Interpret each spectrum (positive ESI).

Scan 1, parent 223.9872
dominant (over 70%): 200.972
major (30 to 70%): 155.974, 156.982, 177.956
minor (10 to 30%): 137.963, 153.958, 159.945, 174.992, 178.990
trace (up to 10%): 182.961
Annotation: Likely inorganic or metal-containing ion. Retention 26.3 min.

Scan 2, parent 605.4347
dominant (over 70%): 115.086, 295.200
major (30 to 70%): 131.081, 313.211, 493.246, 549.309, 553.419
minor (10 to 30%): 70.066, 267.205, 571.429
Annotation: Formula candidates: C31H61N2O9+ 0.09. Small ions: 131.081 C5H11N2O2+, 115.086 C5H11N2O+, 70.066 C4H8N+. Retention 26.4 min.

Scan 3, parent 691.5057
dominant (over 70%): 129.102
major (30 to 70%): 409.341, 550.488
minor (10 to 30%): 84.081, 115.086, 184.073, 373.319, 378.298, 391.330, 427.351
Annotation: Best ion formula, uncertain: C37H73NO8P+. What was isolated is the M+1 isotope of that ion. Retention 26.4 min.

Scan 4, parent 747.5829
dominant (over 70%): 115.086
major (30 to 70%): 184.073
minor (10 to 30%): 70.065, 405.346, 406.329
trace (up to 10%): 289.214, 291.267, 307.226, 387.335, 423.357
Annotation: Small ions: 115.086 C5H11N2O+, 70.065 C4H8N+. Retention 26.4 min.

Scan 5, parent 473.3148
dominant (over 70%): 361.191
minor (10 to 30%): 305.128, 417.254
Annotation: Best ion formula, uncertain: C29H46O3P+. Class: Benzene and substituted derivatives. Retention 26.4 min.
Annotated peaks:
  417.254 = C25H38O3P+ loss of C4H8
  361.191 = C21H30O3P+
Possible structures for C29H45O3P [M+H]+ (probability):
  CC(C)(C)c1ccc(OP(C)(=O)Oc2ccc(C(C)(C)C)cc2C(C)(C)C)c(C(C)(C)C)c1, p=30%
  bis(2,4-ditert-butylphenyl) methyl phosphite, COP(Oc1ccc(C(C)(C)C)cc1C(C)(C)C)Oc1ccc(C(C)(C)C)cc1C(C)(C)C, p=11%
  Cc1cc(C(C)(C)C)c(OP(O)Oc2ccc(C(C)(C)C)cc2C(C)(C)C)c(C(C)(C)C)c1, p=4%
  Cc1cc(C(C)(C)C)cc(C(C)(C)C)c1OP(O)Oc1ccc(C(C)(C)C)cc1C(C)(C)C, p=3%
  not listed, p=52%

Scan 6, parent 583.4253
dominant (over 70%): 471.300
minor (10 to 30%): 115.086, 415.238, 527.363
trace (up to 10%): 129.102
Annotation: Likely formula C37H59O3P ([M+H]+, ion C37H60O3P+). Class: Benzene and substituted derivatives. Retention 26.5 min.
Annotated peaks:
  527.363 = C33H52O3P+ loss of C4H8
  471.300 = C29H44O3P+
  415.238 = C25H36O3P+
Possible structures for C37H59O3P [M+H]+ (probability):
  CCCCC(CC)COP1Oc2c(cc(C(C)(C)C)cc2C(C)(C)C)Cc2cc(C(C)(C)C)cc(C(C)(C)C)c2O1, p=19%
  CCCCCCCCOP1Oc2c(cc(C(C)(C)C)cc2C(C)(C)C)Cc2cc(C(C)(C)C)cc(C(C)(C)C)c2O1, p=11%
  CCCCCCCCOc1c(C(C)(C)C)cc(C(C)(C)C)c2c1Cc1cc(C(C)(C)C)cc(C(C)(C)C)c1OPO2, p=3%
  not listed, p=67%

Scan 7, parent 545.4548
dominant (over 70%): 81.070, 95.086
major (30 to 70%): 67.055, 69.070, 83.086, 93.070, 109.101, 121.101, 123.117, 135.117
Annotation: Best ion formula, uncertain: C35H61O4+. Retention 26.5 min.
Annotated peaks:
  135.117 = C10H15+
  123.117 = C9H15+
  121.101 = C9H13+
  109.101 = C8H13+
  95.086 = C7H11+
  93.070 = C7H9+
  83.086 = C6H11+
  81.070 = C6H9+
  69.070 = C5H9+
  67.055 = C5H7+

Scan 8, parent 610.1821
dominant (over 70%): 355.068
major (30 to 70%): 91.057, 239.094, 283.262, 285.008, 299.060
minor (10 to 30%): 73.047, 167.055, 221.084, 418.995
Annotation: Likely siloxane background ion. Retention 26.5 min.

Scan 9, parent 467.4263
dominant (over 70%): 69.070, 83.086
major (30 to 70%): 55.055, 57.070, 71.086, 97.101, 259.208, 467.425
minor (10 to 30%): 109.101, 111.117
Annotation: Formula candidates: C30H59OS+ 0.23. Small ions: 111.117 C8H15+, 109.101 C8H13+, 97.101 C7H13+, 83.086 C6H11+, 71.086 C5H11+, 69.070 C5H9+. Retention 26.6 min.

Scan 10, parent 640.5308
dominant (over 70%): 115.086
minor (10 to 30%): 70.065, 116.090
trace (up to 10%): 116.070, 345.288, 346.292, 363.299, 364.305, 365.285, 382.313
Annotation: Likely formula C37H70N2O6 ([M+H]+, ion C37H71N2O6+). What was isolated is the M+1 isotope of that ion. Retention 26.6 min.

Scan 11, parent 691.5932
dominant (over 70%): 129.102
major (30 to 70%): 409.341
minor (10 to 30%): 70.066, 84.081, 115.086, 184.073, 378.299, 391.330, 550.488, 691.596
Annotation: [M+H]+ of C42H78N2O5; a weak lead is CCCCCC=CCC=CCCCCCCCCCC(=O)OC(CCCCCCCC)CCCCCCCC(=O)NC(CCCN)C(=O)O or something close to it. A better scan would help confirm this. Retention 26.6 min.
Annotated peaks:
  691.596 = precursor
  409.341 = C24H45N2O3+
  391.330 = C24H43N2O2+
  378.299 = C23H40NO3+
  184.073 = C9H12O4+•
  129.102 = C6H13N2O+
  115.086 = C5H11N2O+
  84.081 = C5H10N+
  70.066 = C4H8N+

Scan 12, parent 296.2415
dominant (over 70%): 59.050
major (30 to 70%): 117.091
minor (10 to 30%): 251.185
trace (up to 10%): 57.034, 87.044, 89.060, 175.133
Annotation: Likely formula C14H30O5 ([M+NH4]+, ion C14H34NO5+). Retention 26.6 min.
Annotated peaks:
  251.185 = C12H27O5+ loss of C2H7N
  117.091 = C6H13O2+
  89.060 = C4H9O2+
  87.044 = C4H7O2+
  59.050 = C3H7O+
  57.034 = C3H5O+
Possible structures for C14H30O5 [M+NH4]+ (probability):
  CCOCC(C)OCC(C)OCC(C)OCC(C)O, p=27%
  2-[2-[2-(2-ethoxypropoxy)propoxy]propoxy]propan-1-ol, CCOC(C)COC(C)COC(C)COC(C)CO, p=8%
  CCOCCCOCCCOCCCOCCCO (in silico), p=3%
  not listed, p=62%

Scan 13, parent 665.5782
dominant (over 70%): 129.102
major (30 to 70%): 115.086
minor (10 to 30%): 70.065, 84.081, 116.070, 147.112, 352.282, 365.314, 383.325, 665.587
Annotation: Likely formula C40H76N2O5 ([M+H]+, ion C40H77N2O5+). Class: Carboxylic acids and derivatives. Retention 26.7 min.
Annotated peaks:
  665.587 = precursor
  383.325 = C22H43N2O3+
  147.112 = C6H15N2O2+
  129.102 = C6H13N2O+
  116.070 = C5H10NO2+
  115.086 = C5H11N2O+
  84.081 = C5H10N+
  70.065 = C4H8N+
Possible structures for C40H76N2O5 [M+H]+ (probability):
  CCCCCCCCC=CCCCCCCCC(=O)OC(CCCCCCCC)CCCCCCCC(=O)NC(CCCN)C(=O)O, p=7%
  CCCCCCCCCCCCCC(CC(=O)NC(CCCN)C(=O)O)OC(=O)CCCCCCCCCC1CC1CCCCCC, p=6%
  CCCCCCCCC=CCCCCCCCC(=O)OC(CCCCCCCCCCCCCC)CC(=O)NC(CCCN)C(=O)O (in silico), p=6%
  not listed, p=81%

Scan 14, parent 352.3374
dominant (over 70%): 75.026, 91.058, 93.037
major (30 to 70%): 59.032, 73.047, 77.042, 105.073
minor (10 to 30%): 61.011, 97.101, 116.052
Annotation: Small ions: 97.101 C7H13+. Retention 26.7 min.

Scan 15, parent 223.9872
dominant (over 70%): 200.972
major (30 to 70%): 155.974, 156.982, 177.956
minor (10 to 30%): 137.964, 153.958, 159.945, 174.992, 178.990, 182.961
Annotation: Likely inorganic or metal-containing ion. Retention 26.7 min.

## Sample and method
Species: Polaribacter porphyrae
MS platform: Q Exactive Plus
Preparation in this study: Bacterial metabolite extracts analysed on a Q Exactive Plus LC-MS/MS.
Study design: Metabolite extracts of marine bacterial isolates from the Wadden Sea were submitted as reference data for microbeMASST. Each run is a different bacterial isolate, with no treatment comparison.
Run details: material: bacterial metabolite extract; setting: Wadden Sea isolate
Title: microbeMASST submission MPI Bremen
Repository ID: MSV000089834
